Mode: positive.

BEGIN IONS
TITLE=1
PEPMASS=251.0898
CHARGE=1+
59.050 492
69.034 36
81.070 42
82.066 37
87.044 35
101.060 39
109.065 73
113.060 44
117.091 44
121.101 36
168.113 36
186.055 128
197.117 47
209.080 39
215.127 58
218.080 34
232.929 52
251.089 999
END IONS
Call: Ion formula probably C11H16NaO5+. A better scan would help confirm this. tR 1.0 min.

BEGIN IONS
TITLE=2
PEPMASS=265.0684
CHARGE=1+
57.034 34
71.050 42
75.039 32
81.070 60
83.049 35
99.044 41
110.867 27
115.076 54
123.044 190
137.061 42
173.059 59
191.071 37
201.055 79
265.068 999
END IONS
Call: Ion formula probably C11H14NaO6+. This ion alone may not settle the call. tR 1.0 min.

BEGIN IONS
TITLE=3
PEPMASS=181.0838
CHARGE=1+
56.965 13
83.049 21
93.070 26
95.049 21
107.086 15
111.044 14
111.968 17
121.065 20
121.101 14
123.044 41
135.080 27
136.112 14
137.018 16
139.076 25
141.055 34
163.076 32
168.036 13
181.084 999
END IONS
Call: Ion formula probably C8H14NaO3+. tR 1.0 min.

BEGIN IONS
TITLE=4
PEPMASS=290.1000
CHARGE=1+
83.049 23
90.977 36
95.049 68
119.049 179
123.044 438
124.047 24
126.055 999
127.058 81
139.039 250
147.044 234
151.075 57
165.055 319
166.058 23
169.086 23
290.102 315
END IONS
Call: Likely formula C15H15NO5 ([M+H]+, ion C15H16NO5+). tR 1.1 min.
Chance of each structure for C15H15NO5 [M+H]+: 0.30 Cc1c(O)c(=O)ccn1C(Cc1ccc(O)cc1)C(=O)O; 0.08 Cc1cc(O)cc(=O)n1C(Cc1ccc(O)cc1)C(=O)O (in silico); 0.62 not listed

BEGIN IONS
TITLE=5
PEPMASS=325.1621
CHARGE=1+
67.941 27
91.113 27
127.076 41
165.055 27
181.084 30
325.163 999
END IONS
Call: Ion formula probably C15H26NaO6+. tR 1.1 min.
Chance of each structure for C15H26O6 [M+Na]+: 0.10 CCCCC(OC(C)=O)C1OC(C)(C)OCC1OC(C)=O; 0.90 not listed

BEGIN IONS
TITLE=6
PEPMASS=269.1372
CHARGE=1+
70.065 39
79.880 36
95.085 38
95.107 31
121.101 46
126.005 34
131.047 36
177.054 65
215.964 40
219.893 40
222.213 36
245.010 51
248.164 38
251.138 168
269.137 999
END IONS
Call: Fragments with one fitting formula: 121.101 C9H13+, 95.085 C7H11+, 70.065 C4H8N+. Possible markers: 70.065 (proline immonium). tR 1.1 min.

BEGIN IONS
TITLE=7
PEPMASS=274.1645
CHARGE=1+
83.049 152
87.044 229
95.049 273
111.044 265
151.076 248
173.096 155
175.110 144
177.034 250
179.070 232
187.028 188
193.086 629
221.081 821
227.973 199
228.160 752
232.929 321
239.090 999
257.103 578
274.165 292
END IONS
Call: Neutral losses: CH2O2 to 228.160. Fragments with one fitting formula: 87.044 C4H7O2+. tR 1.1 min.

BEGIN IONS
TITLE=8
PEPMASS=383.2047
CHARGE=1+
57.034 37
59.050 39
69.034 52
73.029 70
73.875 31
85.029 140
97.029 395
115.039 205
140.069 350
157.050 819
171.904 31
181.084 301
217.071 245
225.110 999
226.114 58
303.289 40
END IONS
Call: Fragments with one fitting formula: 115.039 C5H7O3+, 85.029 C4H5O2+, 73.029 C3H5O2+, 69.034 C4H5O+. Formula candidates: C18H32NaO7+ (score 0.28, explains 79%). tR 1.1 min.

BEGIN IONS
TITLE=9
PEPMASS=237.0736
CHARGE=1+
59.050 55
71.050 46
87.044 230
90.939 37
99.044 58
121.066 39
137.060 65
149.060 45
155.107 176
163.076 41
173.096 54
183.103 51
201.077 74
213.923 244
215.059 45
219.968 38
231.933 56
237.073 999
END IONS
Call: Ion formula probably C10H14NaO5+. A better scan would help confirm this. tR 1.1 min.

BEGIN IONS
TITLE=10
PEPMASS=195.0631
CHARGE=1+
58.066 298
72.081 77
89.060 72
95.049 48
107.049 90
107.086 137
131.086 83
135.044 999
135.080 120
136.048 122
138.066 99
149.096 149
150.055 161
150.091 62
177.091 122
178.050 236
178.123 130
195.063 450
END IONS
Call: Ion formula probably C8H12NaO4+. A better scan would help confirm this. tR 1.1 min.

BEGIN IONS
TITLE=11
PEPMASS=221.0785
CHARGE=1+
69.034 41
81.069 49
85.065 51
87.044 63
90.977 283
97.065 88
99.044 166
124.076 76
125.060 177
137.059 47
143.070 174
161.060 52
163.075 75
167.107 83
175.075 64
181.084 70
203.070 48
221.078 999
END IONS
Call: Likely formula C10H14O4 ([M+Na]+, ion C10H14NaO4+). A better scan would help confirm this. tR 1.1 min.
Chance of each structure for C10H14O4 [M+Na]+: 0.14 Guaifenesin, COc1ccccc1OCC(O)CO; 0.86 not listed

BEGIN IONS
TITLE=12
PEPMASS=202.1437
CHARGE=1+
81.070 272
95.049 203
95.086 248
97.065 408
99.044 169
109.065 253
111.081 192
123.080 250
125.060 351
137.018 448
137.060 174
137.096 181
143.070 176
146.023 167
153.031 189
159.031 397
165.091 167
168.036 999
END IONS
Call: Neutral losses: C3H9N to 143.070, C3H9NO2 to 111.081. Likely formula C10H16O3 ([M+NH4]+, ion C10H20NO3+). tR 1.1 min.

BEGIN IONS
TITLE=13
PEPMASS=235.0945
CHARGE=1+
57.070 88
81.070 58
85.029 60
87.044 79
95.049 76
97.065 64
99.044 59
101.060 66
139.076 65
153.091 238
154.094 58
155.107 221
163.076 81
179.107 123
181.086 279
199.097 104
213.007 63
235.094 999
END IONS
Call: Ion formula probably C11H16NaO4+. tR 1.1 min.
Chance of each structure for C11H16O4 [M+Na]+: 0.18 3-(2-ethoxyphenoxy)propane-1,2-diol, CCOc1ccccc1OCC(O)CO; 0.82 not listed

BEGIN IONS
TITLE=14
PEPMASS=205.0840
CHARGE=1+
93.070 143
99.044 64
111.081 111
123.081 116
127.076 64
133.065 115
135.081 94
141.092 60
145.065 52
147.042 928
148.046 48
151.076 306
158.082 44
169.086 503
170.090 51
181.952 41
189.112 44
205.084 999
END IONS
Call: Ion formula probably C10H14NaO3+. tR 1.2 min.
Chance of each structure for C10H14O3 [M+Na]+: 0.05 2,2,6-trimethyl-7,7a-dihydro-3aH-1,3-benzodioxol-4-one, CC1=CC(=O)C2OC(C)(C)OC2C1; 0.04 2,2-dimethyl-4,4a,8,8a-tetrahydro-1,3-benzodioxin-5-one, CC1(C)OCC2C(=O)C=CCC2O1; 0.03 2,2,3a-trimethyl-4,7a-dihydro-1,3-benzodioxol-5-one, CC1(C)OC2C=CC(=O)CC2(C)O1; 0.88 not listed

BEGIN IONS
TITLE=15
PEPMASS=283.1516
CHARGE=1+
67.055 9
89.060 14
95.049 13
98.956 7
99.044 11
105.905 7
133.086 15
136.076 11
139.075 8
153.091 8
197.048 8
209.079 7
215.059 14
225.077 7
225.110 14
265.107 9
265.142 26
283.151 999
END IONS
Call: Neutral losses: H2O to 265.142. Likely formula C13H24O5 ([M+Na]+, ion C13H24NaO5+). A better scan would help confirm this. tR 1.2 min.

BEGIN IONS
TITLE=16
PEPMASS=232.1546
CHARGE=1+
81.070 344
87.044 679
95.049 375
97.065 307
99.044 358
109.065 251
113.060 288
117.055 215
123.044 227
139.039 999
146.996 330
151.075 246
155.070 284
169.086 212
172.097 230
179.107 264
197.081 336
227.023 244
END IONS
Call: Ion formula probably C11H22NO4+. tR 1.2 min.

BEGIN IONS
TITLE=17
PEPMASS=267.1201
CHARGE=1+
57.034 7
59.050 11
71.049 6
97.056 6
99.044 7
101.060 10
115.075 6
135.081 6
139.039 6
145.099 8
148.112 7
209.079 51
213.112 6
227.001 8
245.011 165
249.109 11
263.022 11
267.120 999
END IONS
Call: Likely formula C12H20O5 ([M+Na]+, ion C12H20NaO5+). tR 1.2 min.

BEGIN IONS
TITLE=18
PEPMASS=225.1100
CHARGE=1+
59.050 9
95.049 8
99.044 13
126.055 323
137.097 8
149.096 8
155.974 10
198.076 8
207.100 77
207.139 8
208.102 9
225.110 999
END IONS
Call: Neutral losses: H2O to 207.100. Ion formula probably C10H18NaO4+. A better scan would help confirm this. tR 1.2 min.

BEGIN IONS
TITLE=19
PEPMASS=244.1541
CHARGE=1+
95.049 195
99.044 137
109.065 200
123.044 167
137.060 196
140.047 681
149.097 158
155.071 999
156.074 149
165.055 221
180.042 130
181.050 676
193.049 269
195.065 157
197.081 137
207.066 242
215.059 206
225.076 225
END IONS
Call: Likely formula C12H18O4 ([M+NH4]+, ion C12H22NO4+). tR 1.2 min.

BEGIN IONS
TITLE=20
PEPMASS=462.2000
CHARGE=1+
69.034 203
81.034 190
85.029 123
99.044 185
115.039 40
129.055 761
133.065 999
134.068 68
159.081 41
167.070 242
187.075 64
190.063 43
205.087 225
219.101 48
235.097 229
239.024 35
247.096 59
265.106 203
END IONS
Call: Likely formula C20H28O11 ([M+NH4]+, ion C20H32NO11+). tR 1.2 min.

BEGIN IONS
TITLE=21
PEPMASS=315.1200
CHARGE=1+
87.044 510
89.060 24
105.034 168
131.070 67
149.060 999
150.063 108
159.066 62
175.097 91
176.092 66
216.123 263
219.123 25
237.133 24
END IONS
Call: Fragments with one fitting formula: 87.044 C4H7O2+. Formula candidates: C13H19N2O7+ (score 0.29, explains 95%). tR 1.2 min.

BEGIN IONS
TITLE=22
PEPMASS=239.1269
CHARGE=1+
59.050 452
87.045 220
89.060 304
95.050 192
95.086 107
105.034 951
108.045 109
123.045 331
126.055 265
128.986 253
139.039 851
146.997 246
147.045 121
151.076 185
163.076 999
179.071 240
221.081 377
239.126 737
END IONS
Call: Fragments with one fitting formula: 123.045 C7H7O2+, 95.086 C7H11+, 95.050 C6H7O+, 89.060 C4H9O2+, 87.045 C4H7O2+, 59.050 C3H7O+. Possible markers: 89.060 (polyethylene glycol unit). Formula candidates: C13H19O4+ (score 0.60, explains 71%). Top candidate: [M+H]+ of C13H18O4. tR 1.2 min.

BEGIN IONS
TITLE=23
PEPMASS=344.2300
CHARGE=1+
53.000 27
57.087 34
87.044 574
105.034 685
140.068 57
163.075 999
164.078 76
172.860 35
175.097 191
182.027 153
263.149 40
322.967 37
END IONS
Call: [M+NH4]+ of C14H30O8, probably heptaethylene glycol, OCCOCCOCCOCCOCCOCCOCCO. tR 1.2 min.
Chance of each structure for C14H30O8 [M+NH4]+: 0.71 heptaethylene glycol, OCCOCCOCCOCCOCCOCCOCCO; 0.29 not listed

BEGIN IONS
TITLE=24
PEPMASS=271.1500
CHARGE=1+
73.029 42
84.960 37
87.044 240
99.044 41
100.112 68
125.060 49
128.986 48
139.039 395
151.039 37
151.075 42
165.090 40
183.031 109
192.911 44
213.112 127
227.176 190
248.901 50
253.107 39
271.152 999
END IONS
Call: Fragments with one fitting formula: 87.044 C4H7O2+, 73.029 C3H5O2+. tR 1.2 min.

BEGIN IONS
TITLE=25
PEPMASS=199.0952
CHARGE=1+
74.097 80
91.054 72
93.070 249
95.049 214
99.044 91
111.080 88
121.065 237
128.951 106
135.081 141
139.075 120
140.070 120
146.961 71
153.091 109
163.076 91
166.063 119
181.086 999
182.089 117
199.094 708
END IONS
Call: Neutral losses: C2H4O2 to 139.075. Fragments with one fitting formula: 93.070 C7H9+, 91.054 C7H7+. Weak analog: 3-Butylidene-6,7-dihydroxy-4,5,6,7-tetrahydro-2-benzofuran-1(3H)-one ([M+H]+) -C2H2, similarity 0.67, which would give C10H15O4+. tR 1.3 min.

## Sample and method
Sample origin: Homo sapiens
Acquired on: Q Exactive
Sample metadata: material: arm skin swab; method: C18 reverse phase, positive ESI, Q Exactive; time: day 8; extract: ethanol-water (9:1)
Keywords: SEED, untargeted metabolomics, fecal
Repository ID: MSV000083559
